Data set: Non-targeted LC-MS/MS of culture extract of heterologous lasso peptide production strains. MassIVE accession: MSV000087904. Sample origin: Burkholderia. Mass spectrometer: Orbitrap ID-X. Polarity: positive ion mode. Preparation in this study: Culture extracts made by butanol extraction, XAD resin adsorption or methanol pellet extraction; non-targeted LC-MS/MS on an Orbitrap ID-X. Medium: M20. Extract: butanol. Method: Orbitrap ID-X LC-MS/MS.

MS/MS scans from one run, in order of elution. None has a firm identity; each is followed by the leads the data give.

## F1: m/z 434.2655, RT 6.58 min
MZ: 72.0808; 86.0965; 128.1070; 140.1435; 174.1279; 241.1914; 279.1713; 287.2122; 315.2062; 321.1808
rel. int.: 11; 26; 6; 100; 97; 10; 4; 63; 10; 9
assignment: C4H10N+; C5H12N+; C7H14NO+; C9H18N+; C12H16N+; C13H25N2O2+; C15H23N2O3+; C18H27N2O+; C19H27N2O2+; C17H25N2O4+
What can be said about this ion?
Likely formula C23H35N3O5 ([M+H]+, ion C23H36N3O5+). Likely class: Carboxylic acids and derivatives. (p = 0.83)

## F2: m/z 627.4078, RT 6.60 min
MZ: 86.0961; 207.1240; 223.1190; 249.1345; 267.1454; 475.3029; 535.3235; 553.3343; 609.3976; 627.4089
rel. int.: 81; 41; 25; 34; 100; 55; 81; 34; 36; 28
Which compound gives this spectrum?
Neutral losses: H2O to 609.3976. Low-mass fragments fit 86.0961 C5H12N+.

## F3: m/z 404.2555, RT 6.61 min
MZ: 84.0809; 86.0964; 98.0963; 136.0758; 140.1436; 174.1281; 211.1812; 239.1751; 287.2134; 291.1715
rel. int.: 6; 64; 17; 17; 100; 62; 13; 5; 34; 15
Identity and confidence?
Candidate ion formulas, none certain: C22H34N3O4+, score 0.75. Top candidate: [M+H]+ of C22H33N3O4. Assuming C22H34N3O4+: fragments: 291.1715 C16H23N2O3+, 239.1751 C13H23N2O2+, 211.1812 C12H23N2O+, 174.1281 C12H16N+, 140.1436 C9H18N+, 136.0758 C8H10NO+, 98.0963 C6H12N+, 86.0964 C5H12N+, 84.0809 C5H10N+.

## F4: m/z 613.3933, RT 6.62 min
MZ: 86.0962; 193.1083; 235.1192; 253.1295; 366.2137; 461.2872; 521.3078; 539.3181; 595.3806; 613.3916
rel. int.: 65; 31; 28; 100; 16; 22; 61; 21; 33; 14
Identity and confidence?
Neutral losses: H2O to 595.3806. Low-mass fragments fit 86.0962 C5H12N+.

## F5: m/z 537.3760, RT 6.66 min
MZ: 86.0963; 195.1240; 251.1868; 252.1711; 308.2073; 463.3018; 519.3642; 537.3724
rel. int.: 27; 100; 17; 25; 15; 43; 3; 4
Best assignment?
Low-mass fragments fit 86.0963 C5H12N+.

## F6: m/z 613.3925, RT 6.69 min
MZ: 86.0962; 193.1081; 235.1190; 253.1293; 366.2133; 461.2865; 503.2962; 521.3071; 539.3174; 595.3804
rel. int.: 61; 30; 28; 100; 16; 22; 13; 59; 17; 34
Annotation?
Neutral losses: H2O to 595.3804. Low-mass fragments fit 86.0962 C5H12N+.

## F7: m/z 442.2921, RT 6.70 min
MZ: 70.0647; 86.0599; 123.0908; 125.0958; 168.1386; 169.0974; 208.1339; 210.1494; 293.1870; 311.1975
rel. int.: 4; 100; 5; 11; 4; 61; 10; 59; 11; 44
assignment: C4H8N+; C4H8NO+; C7H11N2+; C8H13O+; C10H18NO+; C8H13N2O2+; C12H18NO2+; C12H20NO2+; C16H25N2O3+; C16H27N2O4+
What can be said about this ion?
Best ion formula, uncertain: C22H40N3O6+. (p = 0.51)

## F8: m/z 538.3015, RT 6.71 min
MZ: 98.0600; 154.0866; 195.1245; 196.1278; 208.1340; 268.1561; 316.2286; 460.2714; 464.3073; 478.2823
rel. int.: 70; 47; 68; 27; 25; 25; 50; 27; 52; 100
assignment: C5H8NO+; C8H12NO2+; C11H17NO2+•; -; C12H18NO2+; -; -; C26H38NO6+ (C2H6O3 lost); -; -
Annotation?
Likely formula C28H43NO9 ([M+H]+, ion C28H44NO9+). (p = 0.91).
Ranked candidates for C28H43NO9 [M+H]+: CC(=O)OC(C)C=CC(=O)NC1CC(C)C(CC=C(C)C=CC2CC(O)(CO)CC(CC(=O)O)O2)OC1C (in silico), p=6%; CCC(=O)OC(C)C=CC(=O)NC1CC(C)C(CC=C(C)C=CC2OC(C)(O)C(O)C3(CO3)C2O)OC1C, p=6%; CC(=O)OC(C)C=CC(=O)NC1CC(C)C(CC=C(C)C=CC2OC(CC(=O)O)CC(CO)C2O)OC1C, p=4%; none of these, p=84%
